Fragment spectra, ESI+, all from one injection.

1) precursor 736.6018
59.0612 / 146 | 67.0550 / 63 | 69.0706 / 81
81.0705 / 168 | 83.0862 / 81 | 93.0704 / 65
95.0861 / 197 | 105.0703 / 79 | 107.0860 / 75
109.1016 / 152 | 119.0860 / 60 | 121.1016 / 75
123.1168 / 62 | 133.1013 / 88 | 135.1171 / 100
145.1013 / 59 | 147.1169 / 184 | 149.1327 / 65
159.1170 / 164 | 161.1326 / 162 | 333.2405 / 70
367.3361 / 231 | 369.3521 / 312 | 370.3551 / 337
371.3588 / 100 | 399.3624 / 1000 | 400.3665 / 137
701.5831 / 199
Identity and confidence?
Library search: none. No formula scored well. Fragments with one fitting formula: 161.1326 C12H17+, 159.1170 C12H15+, 149.1327 C11H17+, 147.1169 C11H15+, 145.1013 C11H13+, 135.1171 C10H15+, 133.1013 C10H13+, 123.1168 C9H15+, 121.1016 C9H13+, 119.0860 C9H11+, 109.1016 C8H13+, 107.0860 C8H11+, 105.0703 C8H9+, 95.0861 C7H11+, 93.0704 C7H9+, 83.0862 C6H11+, 81.0705 C6H9+, 69.0706 C5H9+, 67.0550 C5H7+, 59.0612 C2H7N2+. RT 952 s.

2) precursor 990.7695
69.0706 / 71 (C5H9+) | 71.0863 / 60 (C5H11+) | 79.0549 / 64 (C6H7+)
81.0706 / 157 (C6H9+) | 83.0862 / 58 (C6H11+) | 85.1019 / 46 (C6H13+)
88.1127 / 1000 (C5H14N+) | 91.0549 / 81 (C7H7+) | 93.0705 / 71 (C7H9+)
95.0861 / 149 (C7H11+) | 97.1017 / 41 (C7H13+) | 105.0704 / 73 (C8H9+)
107.0859 / 40 | 109.1016 / 96 (C8H13+) | 119.0860 / 56 (C9H11+)
121.1016 / 57 (C9H13+) | 123.1172 / 39 | 131.0858 / 53 (C10H11+)
133.1015 / 46 (C10H13+) | 147.1172 / 35 | 552.5077 / 34
603.5359 / 77 | 669.5228 / 72 (C44H70NaO3+) | 689.4890 / 44
691.5063 / 41 | 716.4257 / 64 | 717.4064 / 61
881.7244 / 39
What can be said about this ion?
Best ion formula, uncertain: C60H105NNaO8+. Another ion of the same compound would help confirm this. RT 952 s.

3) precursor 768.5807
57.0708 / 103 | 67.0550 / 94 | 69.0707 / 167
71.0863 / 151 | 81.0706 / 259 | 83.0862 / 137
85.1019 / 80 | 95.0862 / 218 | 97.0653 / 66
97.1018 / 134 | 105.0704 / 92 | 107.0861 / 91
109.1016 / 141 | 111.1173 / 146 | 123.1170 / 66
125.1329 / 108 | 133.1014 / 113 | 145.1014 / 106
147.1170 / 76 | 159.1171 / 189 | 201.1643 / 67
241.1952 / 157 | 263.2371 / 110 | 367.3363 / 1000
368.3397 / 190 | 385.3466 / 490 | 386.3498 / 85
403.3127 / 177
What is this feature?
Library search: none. No formula scored well. Fragments with one fitting formula: 159.1171 C12H15+, 147.1170 C11H15+, 145.1014 C11H13+, 133.1014 C10H13+, 125.1329 C9H17+, 123.1170 C9H15+, 111.1173 C8H15+, 109.1016 C8H13+, 107.0861 C8H11+, 105.0704 C8H9+, 97.1018 C7H13+, 95.0862 C7H11+, 85.1019 C6H13+, 83.0862 C6H11+, 81.0706 C6H9+, 71.0863 C5H11+, 69.0707 C5H9+, 67.0550 C5H7+, 57.0708 C4H9+. RT 952 s.

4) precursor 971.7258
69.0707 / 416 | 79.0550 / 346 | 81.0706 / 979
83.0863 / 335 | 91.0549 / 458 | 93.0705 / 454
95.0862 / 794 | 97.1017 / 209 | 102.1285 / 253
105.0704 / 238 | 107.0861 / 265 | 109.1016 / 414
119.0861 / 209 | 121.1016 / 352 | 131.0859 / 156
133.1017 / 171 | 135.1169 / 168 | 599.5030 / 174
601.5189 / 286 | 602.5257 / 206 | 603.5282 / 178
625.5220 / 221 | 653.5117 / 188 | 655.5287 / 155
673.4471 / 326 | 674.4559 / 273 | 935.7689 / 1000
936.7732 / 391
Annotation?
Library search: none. No formula scored well. Fragments with one fitting formula: 135.1169 C10H15+, 133.1017 C10H13+, 131.0859 C10H11+, 121.1016 C9H13+, 119.0861 C9H11+, 109.1016 C8H13+, 107.0861 C8H11+, 105.0704 C8H9+, 102.1285 C6H16N+, 97.1017 C7H13+, 95.0862 C7H11+, 93.0705 C7H9+, 91.0549 C7H7+, 83.0863 C6H11+, 81.0706 C6H9+, 79.0550 C6H7+, 69.0707 C5H9+. Possible markers: 91.0549 (benzyl or tropylium). RT 952 s.

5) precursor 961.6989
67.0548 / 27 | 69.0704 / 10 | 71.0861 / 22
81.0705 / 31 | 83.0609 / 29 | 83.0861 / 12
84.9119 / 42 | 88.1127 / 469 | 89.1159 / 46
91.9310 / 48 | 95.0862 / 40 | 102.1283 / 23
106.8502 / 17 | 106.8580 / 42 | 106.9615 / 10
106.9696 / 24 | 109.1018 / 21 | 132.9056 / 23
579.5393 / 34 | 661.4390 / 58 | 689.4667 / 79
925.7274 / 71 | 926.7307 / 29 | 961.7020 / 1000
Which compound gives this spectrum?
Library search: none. No formula scored well. Losses from the precursor: HCl to 925.7274. Fragments with one fitting formula: 95.0862 C7H11+, 88.1127 C5H14N+, 83.0609 C4H7N2+, 81.0705 C6H9+, 67.0548 C5H7+. RT 952 s.

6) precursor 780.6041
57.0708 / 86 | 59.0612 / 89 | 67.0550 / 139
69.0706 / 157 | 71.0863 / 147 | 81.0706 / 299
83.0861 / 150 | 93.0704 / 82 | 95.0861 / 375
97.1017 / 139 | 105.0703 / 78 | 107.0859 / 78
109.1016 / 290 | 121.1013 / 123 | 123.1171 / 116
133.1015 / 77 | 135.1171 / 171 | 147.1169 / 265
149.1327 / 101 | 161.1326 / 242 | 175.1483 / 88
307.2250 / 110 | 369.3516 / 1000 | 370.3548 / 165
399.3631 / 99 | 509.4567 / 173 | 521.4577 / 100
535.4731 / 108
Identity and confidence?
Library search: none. No formula scored well. Fragments with one fitting formula: 161.1326 C12H17+, 149.1327 C11H17+, 147.1169 C11H15+, 135.1171 C10H15+, 133.1015 C10H13+, 123.1171 C9H15+, 121.1013 C9H13+, 109.1016 C8H13+, 107.0859 C8H11+, 105.0703 C8H9+, 97.1017 C7H13+, 95.0861 C7H11+, 93.0704 C7H9+, 83.0861 C6H11+, 81.0706 C6H9+, 71.0863 C5H11+, 69.0706 C5H9+, 67.0550 C5H7+, 59.0612 C2H7N2+, 57.0708 C4H9+. RT 952 s.

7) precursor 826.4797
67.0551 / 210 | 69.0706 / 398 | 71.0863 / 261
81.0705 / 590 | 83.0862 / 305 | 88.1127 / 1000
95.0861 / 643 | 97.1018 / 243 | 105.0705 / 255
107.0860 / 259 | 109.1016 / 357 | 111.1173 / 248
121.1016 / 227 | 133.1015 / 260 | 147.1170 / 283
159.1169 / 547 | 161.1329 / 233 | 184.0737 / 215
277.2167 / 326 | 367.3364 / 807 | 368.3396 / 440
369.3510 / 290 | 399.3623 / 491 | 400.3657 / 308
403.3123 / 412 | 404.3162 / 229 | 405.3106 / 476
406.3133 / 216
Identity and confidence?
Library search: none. No formula scored well. Fragments with one fitting formula: 161.1329 C12H17+, 159.1169 C12H15+, 147.1170 C11H15+, 133.1015 C10H13+, 121.1016 C9H13+, 111.1173 C8H15+, 109.1016 C8H13+, 107.0860 C8H11+, 105.0705 C8H9+, 97.1018 C7H13+, 95.0861 C7H11+, 88.1127 C5H14N+, 83.0862 C6H11+, 81.0705 C6H9+, 71.0863 C5H11+, 69.0706 C5H9+, 67.0551 C5H7+. RT 953 s.

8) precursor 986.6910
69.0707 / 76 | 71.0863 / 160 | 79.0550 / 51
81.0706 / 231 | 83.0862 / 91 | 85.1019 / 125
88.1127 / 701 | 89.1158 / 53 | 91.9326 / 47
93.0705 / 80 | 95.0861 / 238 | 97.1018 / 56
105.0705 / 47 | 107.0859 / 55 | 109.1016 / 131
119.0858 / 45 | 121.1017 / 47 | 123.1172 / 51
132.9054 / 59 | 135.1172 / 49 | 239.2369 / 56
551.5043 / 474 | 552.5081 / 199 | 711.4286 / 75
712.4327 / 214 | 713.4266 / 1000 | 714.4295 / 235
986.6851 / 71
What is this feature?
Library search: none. No formula scored well. Fragments with one fitting formula: 123.1172 C9H15+, 109.1016 C8H13+, 107.0859 C8H11+, 97.1018 C7H13+, 95.0861 C7H11+, 93.0705 C7H9+, 88.1127 C5H14N+, 85.1019 C6H13+, 83.0862 C6H11+, 81.0706 C6H9+, 79.0550 C6H7+, 71.0863 C5H11+, 69.0707 C5H9+. RT 953 s.

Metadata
MS platform: Q-Exactive
Preparation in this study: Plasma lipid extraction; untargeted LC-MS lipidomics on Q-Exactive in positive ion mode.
Sample metadata: run type: pooled QC
Data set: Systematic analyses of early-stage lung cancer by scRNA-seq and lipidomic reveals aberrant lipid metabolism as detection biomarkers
